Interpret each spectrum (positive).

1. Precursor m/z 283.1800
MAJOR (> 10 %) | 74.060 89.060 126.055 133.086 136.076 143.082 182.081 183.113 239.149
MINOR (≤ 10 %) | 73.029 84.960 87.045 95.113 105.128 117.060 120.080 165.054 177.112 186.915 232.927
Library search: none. Tentative formulas, best first: C10H27N4O3S+ (score 0.11, explains 61%). Fragments with one fitting formula: 136.076 C8H10NO+, 133.086 C6H13O3+, 120.080 C8H10N+, 89.060 C4H9O2+, 74.060 C3H8NO+, 73.029 C3H5O2+. Often a marker: 136.076 (tyrosine immonium), 133.086 (polyethylene glycol unit), 89.060 (polyethylene glycol unit); isomers are possible. RT 0.5 min.

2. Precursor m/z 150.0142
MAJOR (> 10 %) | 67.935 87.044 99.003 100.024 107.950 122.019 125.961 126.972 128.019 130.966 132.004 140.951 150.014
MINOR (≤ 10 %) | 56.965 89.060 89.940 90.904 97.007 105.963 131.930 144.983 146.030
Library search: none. Formula: undetermined. Mass differences fit H2O to 132.004, CO to 122.019. RT 0.5 min.

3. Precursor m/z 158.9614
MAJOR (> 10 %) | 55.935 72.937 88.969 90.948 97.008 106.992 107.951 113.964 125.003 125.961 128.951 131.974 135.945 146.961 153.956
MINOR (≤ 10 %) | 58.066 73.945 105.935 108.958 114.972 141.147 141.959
Likely inorganic or metal-containing ion. RT 0.5 min.

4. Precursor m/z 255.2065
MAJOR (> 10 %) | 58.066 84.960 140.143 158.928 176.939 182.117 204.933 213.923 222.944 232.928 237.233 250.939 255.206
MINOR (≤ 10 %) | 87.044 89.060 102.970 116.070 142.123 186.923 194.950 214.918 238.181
Ion formula probably C14H27N2O2+. Some main peaks are unassigned, so the spectrum may be mixed. RT 0.5 min.

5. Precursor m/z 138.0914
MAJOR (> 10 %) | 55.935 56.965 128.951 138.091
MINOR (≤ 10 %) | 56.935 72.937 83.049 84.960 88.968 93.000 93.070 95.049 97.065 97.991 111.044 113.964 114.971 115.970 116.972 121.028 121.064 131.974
Ion formula C8H12NO+; adduct and structure open. This scan alone may not settle the call. RT 0.5 min.

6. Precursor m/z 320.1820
MAJOR (> 10 %) | 72.081 [C4H10N+] 86.097 [C5H12N+] 130.087 [C6H12NO2+] 173.129 [C8H17N2O2+] 201.124 [C9H17N2O3+]
MINOR (≤ 10 %) | 71.011 74.060 [C3H8NO+] 84.044 [C4H6NO+] 87.056 [C3H7N2O+] 87.100 120.065 [C4H10NO3+] 128.108 [C7H14NO+] 164.873
Likely formula C13H25N3O6 ([M+H]+, ion C13H26N3O6+). Class: Polypeptides. RT 0.5 min.
Candidates for C13H25N3O6 [M+H]+, with the chance of each: Ser-Ile-Thr, CCC(C)C(NC(=O)C(N)CO)C(=O)NC(C(=O)O)C(C)O, p=0.30; Ser-Leu-Thr, CC(C)CC(NC(=O)C(N)CO)C(=O)NC(C(=O)O)C(C)O, p=0.07; not listed, p=0.63

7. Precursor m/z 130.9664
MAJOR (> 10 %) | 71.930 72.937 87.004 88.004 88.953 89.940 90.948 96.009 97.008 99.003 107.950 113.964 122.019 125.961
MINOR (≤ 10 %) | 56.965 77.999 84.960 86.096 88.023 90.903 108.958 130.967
Likely iron adduct ion: FeC2H5NO2+. RT 0.5 min.

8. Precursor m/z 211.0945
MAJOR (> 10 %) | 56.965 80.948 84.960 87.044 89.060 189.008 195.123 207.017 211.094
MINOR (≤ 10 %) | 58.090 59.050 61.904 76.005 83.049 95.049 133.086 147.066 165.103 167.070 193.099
Ion formula probably C9H16NaO4+. This ion alone may not settle the call. RT 0.5 min.

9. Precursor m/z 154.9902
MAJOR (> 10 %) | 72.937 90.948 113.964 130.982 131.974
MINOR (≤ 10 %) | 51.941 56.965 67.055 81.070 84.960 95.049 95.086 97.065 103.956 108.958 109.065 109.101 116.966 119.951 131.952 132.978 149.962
Likely inorganic or metal-containing ion. RT 0.5 min.

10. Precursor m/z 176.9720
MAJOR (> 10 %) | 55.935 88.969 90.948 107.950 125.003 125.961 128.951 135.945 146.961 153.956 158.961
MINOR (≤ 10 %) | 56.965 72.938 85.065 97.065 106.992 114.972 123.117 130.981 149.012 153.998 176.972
Likely inorganic or metal-containing ion. RT 0.5 min.

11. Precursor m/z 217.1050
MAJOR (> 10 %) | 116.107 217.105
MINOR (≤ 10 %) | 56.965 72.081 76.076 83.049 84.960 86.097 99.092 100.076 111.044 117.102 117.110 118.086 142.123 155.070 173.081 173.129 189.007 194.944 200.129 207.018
Ion formula probably C9H14N4NaO+. This scan alone may not settle the call. RT 0.5 min.

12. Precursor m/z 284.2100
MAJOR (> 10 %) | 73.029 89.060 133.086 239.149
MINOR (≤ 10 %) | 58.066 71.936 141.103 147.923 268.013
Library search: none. Formula: undetermined. Fragments with one fitting formula: 73.029 C3H5O2+, 58.066 C3H8N+. RT 0.6 min.

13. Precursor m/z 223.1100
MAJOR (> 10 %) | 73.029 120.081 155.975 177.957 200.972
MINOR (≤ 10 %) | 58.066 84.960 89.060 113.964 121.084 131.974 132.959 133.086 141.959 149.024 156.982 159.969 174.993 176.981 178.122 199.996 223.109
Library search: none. Formula: undetermined. Fragments with one fitting formula: 89.060 C4H9O2+, 73.029 C3H5O2+. RT 0.6 min.

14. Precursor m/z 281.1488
MAJOR (> 10 %) | 72.081 [C4H10N+] 120.081 [C8H10N+] 136.076 [C8H10NO+]
MINOR (≤ 10 %) | 55.055 [C4H7+] 62.040 73.028 75.877 84.960 87.044 [C4H7O2+] 165.054 181.012 182.081 [C9H12NO3+ (C5H9NO lost)] 235.109 [C12H15N2O3+ (C2H6O lost)] 281.151 [C14H21N2O4+ (precursor)]
[M+H]+ of C14H20N2O4; probably Val-Tyr, CC(C)C(N)C(=O)NC(Cc1ccc(O)cc1)C(=O)O or a near isomer. Class: Carboxylic acids and derivatives. RT 0.6 min.
Candidates for C14H20N2O4 [M+H]+, with the chance of each: Val-Tyr, CC(C)C(N)C(=O)NC(Cc1ccc(O)cc1)C(=O)O, p=0.86; not listed, p=0.14

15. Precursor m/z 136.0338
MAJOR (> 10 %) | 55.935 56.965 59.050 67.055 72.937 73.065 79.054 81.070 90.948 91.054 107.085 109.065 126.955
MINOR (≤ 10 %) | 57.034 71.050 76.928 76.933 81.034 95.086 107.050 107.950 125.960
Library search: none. Formula: undetermined. Fragments with one fitting formula: 91.054 C7H7+. Often a marker: 91.054 (benzyl or tropylium); isomers are possible. RT 0.6 min.

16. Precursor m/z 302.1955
MAJOR (> 10 %) | 102.091 [C5H12NO+] 123.117 [C9H15+] 202.107 [C9H16NO4+] 302.196 [C15H28NO5+ (precursor)]
MINOR (≤ 10 %) | 62.060 [C2H8NO+] 81.070 [C6H9+] 84.081 85.065 86.096 95.085 103.095 128.107 145.050 162.076 184.170
Tentatively CC1(C)CC(OC(=O)CCC(=O)O)CC(C)(C)N1CCO or a related isomer (C15H27NO5, [M+H]+). RT 0.6 min.
Candidates for C15H27NO5 [M+H]+, with the chance of each: CC1(C)CC(O)CC(C)(C)N1CCOC(=O)CCC(=O)O, p=0.30; CC1(C)CC(OC(=O)CCC(=O)O)CC(C)(C)N1CCO, p=0.30; not listed, p=0.40

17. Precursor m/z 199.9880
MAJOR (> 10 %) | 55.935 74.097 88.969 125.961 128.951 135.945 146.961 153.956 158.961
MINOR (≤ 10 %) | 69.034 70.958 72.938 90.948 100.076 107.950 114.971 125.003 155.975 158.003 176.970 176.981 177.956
Likely inorganic or metal-containing ion. RT 0.6 min.

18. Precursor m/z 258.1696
MAJOR (> 10 %) | 58.066 [C3H8N+] 84.081 [C5H10N+] 123.117 [C9H15+] 189.007 258.170 [C13H24NO4+ (precursor)]
MINOR (≤ 10 %) | 84.960 86.097 [C5H12N+] 95.027 133.872 140.144 [C9H18N+] 155.118 159.945 173.949 199.971 207.017 217.936
Likely formula C13H23NO4 ([M+H]+, ion C13H24NO4+). This scan alone may not settle the call. RT 0.6 min.
Candidates for C13H23NO4 [M+H]+, with the chance of each: 4-oxo-4-(2,2,6,6-tetramethylpiperidin-4-yl)oxybutanoic acid, CC1(C)CC(OC(=O)CCC(=O)O)CC(C)(C)N1, p=0.30; COC(=O)CC(=O)OC1CC(C)(C)NC(C)(C)C1, p=0.15; not listed, p=0.55

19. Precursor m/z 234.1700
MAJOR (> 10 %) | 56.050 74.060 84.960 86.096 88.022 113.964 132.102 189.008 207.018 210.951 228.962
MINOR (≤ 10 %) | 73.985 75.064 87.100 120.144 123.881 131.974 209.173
Ion formula C11H24NO4+; adduct and structure open. Some main peaks are unassigned, so the spectrum may be mixed. RT 0.7 min.

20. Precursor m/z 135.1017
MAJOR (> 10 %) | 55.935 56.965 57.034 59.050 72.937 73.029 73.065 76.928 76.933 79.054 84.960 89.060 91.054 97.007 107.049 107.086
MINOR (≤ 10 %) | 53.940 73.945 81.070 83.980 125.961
[M+H]+ of C6H14O3; best candidate, uncertain: 2-(2-Ethoxyethoxy)ethanol, CCOCCOCCO. Some main peaks are unassigned, so the spectrum may be mixed. RT 0.7 min.

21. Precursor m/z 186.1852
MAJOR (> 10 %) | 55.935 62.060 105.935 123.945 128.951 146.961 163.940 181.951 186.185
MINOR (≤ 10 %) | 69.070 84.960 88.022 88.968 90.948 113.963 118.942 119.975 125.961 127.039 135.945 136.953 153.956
Ion formula C11H24NO+; adduct and structure open. This scan alone may not settle the call. RT 0.7 min.

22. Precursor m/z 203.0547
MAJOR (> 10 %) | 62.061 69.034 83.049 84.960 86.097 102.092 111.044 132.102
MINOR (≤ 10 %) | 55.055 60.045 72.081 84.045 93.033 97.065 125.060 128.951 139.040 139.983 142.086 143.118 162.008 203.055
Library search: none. Formula: undetermined. Fragments with one fitting formula: 139.040 C7H7O3+, 125.060 C7H9O2+, 111.044 C6H7O2+, 93.033 C6H5O+, 83.049 C5H7O+, 69.034 C4H5O+, 60.045 C2H6NO+, 55.055 C4H7+. RT 0.7 min.

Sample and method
Source given for the study: environmental samples
Acquired on: Q Exactive
Preparation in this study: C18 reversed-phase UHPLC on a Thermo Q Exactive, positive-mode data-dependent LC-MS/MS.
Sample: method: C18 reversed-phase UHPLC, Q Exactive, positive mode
Title: EMP 500 Metabolomics
